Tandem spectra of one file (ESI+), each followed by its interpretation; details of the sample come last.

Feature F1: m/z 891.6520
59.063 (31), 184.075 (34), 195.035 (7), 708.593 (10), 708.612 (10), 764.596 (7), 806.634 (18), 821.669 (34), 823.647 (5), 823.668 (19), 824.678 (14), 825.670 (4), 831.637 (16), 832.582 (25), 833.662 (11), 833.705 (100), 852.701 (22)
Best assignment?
Mass differences fit C3H9N to 832.582, C2H4O2 to 831.637. No formula scored well. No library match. Elutes at 8.0 min.

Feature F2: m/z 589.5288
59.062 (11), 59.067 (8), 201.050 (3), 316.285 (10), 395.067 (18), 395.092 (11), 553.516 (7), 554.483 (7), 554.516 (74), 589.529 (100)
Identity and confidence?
Tentative composition C37H69N2O3+. Another ion of the same compound would help confirm this. Estimated probability 0.58. Elutes at 8.0 min.
Fragment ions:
- 316.285 = C18H38NO3+
- 589.529 = precursor

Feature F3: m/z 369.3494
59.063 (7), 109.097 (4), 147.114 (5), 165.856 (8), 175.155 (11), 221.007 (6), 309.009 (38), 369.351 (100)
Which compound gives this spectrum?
Tentative composition C27H45+. May be an in-source fragment. Elutes at 8.1 min.

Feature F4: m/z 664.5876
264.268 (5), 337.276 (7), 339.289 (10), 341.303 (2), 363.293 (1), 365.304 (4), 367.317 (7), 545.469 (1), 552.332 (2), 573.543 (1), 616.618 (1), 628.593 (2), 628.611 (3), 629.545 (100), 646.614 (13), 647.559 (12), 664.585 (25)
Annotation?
Ion formula C41H78NO5+; adduct and structure open. Elutes at 8.3 min.

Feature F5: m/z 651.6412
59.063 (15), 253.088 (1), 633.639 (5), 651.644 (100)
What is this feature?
Tentative composition C42H84NO3+. What was isolated is the M+1 isotope of that ion. Elutes at 8.3 min.

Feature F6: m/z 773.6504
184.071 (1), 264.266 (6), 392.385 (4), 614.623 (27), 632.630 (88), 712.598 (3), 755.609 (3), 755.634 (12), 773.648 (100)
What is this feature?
A weak lead: PE-Cer 42:1;O2, C44H89N2O6P, [M+H]+. Estimated probability 0.70. Elutes at 8.3 min.
Fragment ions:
- 614.623 = C42H80NO+
- 773.648 = precursor

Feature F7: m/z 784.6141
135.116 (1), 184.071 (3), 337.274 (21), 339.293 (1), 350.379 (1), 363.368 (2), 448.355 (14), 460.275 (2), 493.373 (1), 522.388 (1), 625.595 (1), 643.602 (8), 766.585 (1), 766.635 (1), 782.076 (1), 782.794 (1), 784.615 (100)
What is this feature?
Mass differences fit C2H8NO4P to 643.602. No formula scored well. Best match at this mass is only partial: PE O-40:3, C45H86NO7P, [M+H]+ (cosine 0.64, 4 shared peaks). Elutes at 8.3 min.

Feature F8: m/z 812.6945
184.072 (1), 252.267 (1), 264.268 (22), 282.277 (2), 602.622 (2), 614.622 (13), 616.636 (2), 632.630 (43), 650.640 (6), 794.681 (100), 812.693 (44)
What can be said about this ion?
Ion formula C48H94NO8+; adduct and structure open. Elutes at 8.5 min.

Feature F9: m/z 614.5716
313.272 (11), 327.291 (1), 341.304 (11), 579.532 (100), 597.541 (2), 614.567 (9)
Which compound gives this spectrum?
Ion C37H76NO5+, likely [M+NH4]+ of C37H72O5; structure open. Estimated probability 0.90. Elutes at 8.5 min.
Fragment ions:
- 313.272 = C19H37O3+
- 341.304 = C21H41O3+
- 579.532 = C37H71O4+ loss of H2O + NH3
- 614.567 = precursor

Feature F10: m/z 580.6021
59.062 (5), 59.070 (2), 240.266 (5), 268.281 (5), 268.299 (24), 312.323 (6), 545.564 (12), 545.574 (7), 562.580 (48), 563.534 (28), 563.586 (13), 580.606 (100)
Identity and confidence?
Ion formula C38H78NO2+; adduct and structure open. A better scan would help confirm this. Elutes at 8.6 min.

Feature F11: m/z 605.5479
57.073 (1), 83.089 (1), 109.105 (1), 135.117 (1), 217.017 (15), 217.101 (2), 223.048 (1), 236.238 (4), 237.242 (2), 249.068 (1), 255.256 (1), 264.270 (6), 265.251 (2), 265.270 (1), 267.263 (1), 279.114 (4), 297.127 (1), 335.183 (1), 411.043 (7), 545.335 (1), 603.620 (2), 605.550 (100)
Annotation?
Tentative composition C39H73O4+. Elutes at 8.6 min.

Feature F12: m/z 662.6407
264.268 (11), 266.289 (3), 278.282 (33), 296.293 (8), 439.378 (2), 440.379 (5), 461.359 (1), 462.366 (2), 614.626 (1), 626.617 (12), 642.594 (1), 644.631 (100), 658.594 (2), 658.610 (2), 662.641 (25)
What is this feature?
Ion C43H84NO3+, likely [M+H]+ of C43H83NO3; structure open. A better scan would help confirm this. Estimated probability 0.83. Elutes at 8.7 min.
Fragment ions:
- 264.268 = C18H34N+
- 296.293 = C19H38NO+
- 644.631 = C43H82NO2+ loss of H2O
- 662.641 = precursor

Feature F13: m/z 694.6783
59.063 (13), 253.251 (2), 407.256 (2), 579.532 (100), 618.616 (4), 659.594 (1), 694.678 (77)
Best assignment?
Likely inorganic or metal-containing ion. Estimated probability 0.80. Elutes at 8.8 min.

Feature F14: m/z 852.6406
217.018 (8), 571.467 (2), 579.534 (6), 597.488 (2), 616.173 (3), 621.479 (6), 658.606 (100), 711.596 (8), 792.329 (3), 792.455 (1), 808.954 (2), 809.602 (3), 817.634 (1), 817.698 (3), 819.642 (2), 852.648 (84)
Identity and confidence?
Likely the lipid PE 42:1 (C47H92NO8P, [M+Na]+). Another ion of the same compound would help confirm this. Estimated probability 0.83. Elutes at 8.8 min.

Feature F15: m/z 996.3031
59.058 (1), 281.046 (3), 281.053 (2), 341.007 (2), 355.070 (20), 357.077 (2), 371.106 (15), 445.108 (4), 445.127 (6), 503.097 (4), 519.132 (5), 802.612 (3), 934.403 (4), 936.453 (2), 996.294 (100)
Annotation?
Likely siloxane background ion. A better scan would help confirm this. Estimated probability 0.93. Elutes at 8.8 min.

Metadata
Run type: pooled QC
Method: positive ion mode
Data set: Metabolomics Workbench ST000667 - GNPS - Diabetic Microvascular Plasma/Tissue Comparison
